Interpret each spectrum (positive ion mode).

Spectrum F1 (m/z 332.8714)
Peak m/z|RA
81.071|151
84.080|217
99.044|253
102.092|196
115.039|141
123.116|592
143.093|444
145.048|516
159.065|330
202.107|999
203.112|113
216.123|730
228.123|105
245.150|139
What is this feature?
By mass alone: 123.116 C9H15+, 115.039 C5H7O3+, 102.092 C5H12NO+, 84.080 C5H10N+. Commonly read as 84.080 (lysine or pipecolate immonium), though other structures fit. Retention time: 3.4 min.

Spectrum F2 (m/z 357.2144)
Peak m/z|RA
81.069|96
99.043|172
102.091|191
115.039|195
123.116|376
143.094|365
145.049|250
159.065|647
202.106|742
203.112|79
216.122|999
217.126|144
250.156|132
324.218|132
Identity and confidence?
Likely magnesium adduct ion: MgC17H34N2O2Cl+. Estimated probability 0.51. Retention time: 3.4 min.

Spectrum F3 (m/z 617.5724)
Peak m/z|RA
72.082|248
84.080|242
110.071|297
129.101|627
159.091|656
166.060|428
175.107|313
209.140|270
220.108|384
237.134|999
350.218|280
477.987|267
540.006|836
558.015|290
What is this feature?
By mass alone: 159.091 C10H11N2+, 84.080 C5H10N+. Commonly read as 159.091 (tryptophan immonium), 84.080 (lysine or pipecolate immonium), though other structures fit. Retention time: 3.6 min.

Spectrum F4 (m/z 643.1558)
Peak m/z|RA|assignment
84.084|42|
86.100|85|
104.057|46|
110.073|66|
129.105|134|
155.075|62|
333.071|999|C18H14NaO5+
334.073|149|
335.069|79|
385.060|39|
640.372|44|
Annotation?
Ion formula probably C36H28NaO10+. Estimated probability 0.53. Retention time: 3.9 min.

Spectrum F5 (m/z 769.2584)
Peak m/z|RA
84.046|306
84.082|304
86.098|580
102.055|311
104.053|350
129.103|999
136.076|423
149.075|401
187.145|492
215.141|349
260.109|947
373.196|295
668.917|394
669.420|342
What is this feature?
By mass alone: 136.076 C8H10NO+, 102.055 C4H8NO2+. Commonly read as 136.076 (tyrosine immonium), though other structures fit. Retention time: 4.0 min.

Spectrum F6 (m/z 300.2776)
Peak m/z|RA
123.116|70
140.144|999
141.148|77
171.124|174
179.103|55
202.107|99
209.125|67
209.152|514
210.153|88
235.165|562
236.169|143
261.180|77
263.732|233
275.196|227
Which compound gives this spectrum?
No confident match or formula. Retention time: 4.0 min.

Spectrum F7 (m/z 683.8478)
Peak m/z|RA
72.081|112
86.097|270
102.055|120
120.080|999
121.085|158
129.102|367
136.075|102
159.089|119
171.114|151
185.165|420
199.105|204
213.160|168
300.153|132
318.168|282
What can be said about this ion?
By mass alone: 136.075 C8H10NO+, 129.102 C6H13N2O+, 120.080 C8H10N+, 102.055 C4H8NO2+, 86.097 C5H12N+, 72.081 C4H10N+. Commonly read as 120.080 (phenylalanine immonium), 86.097 (leucine or isoleucine immonium), though other structures fit. Retention time: 4.0 min.

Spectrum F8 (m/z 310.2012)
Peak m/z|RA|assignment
79.053|78|
85.029|999|C4H5O2+
93.068|70|
102.091|56|C5H12NO+
108.044|70|C6H6NO+
121.101|86|C9H13+
144.100|176|
149.097|81|
156.010|72|
156.076|94|
202.106|73|C9H16NO4+
245.105|56|
260.922|74|
310.201|289|precursor
Which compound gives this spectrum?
Ion formula probably C17H28NO4+. A better scan would help confirm this. Estimated probability 0.85. Retention time: 4.1 min.

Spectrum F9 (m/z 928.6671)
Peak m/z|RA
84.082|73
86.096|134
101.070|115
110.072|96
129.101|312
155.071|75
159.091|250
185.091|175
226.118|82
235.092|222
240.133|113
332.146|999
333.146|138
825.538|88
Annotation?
By mass alone: 159.091 C10H11N2+, 101.070 C4H9N2O+, 86.096 C5H12N+. Commonly read as 159.091 (tryptophan immonium), though other structures fit. Retention time: 4.3 min.

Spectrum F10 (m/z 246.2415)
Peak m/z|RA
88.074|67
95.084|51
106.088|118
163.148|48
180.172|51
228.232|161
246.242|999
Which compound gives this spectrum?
Composition C14H32NO2+; not identified further. A better scan would help confirm this. Retention time: 4.5 min.

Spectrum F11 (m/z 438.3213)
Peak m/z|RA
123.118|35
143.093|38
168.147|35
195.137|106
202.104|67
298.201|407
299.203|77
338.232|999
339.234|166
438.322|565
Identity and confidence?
Tentative formulas, best first: C25H44NO5+ 0.63. Under C25H44NO5+: assigned ions: 338.232 C19H32NO4+, 298.201 C16H28NO4+, 195.137 C12H19O2+. Retention time: 4.6 min.

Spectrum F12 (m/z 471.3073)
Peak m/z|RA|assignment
81.072|49|
84.081|60|C5H10N+
102.091|999|C5H12NO+
103.096|60|
123.116|294|C9H15+
124.120|52|
128.108|130|
184.169|68|C11H22NO+
302.199|39|
349.174|42|
411.206|62|
424.306|58|
429.208|31|
471.307|457|precursor
Best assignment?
Ion C24H43N2O7+, likely [M+H]+ of C24H42N2O7; structure open. Estimated probability 0.79. Retention time: 4.7 min.

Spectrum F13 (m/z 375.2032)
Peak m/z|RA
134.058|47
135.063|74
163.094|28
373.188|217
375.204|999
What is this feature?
Ion formula probably C22H28N2NaO2+. This ion alone may not settle the call. Retention time: 4.7 min.

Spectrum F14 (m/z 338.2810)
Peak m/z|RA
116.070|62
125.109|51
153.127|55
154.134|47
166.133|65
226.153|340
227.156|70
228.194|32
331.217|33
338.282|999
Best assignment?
By mass alone: 153.127 C10H17O+, 116.070 C5H10NO2+. Tentative formulas, best first: C19H36N3O2+ 0.13. Retention time: 5.0 min.

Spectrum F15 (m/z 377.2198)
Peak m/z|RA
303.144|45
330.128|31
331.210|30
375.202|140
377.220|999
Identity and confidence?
Ion formula probably C24H29N2O2+. A better scan would help confirm this. Retention time: 5.0 min.

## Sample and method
Sample origin: Mus musculus
Acquired on: impact
Study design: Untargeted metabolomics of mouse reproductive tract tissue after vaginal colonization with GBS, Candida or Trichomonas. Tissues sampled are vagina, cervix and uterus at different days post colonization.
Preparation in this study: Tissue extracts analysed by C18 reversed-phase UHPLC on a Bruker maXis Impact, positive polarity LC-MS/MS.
Material: uterus
Method: C18 RP-UHPLC positive maXis Impact
MassIVE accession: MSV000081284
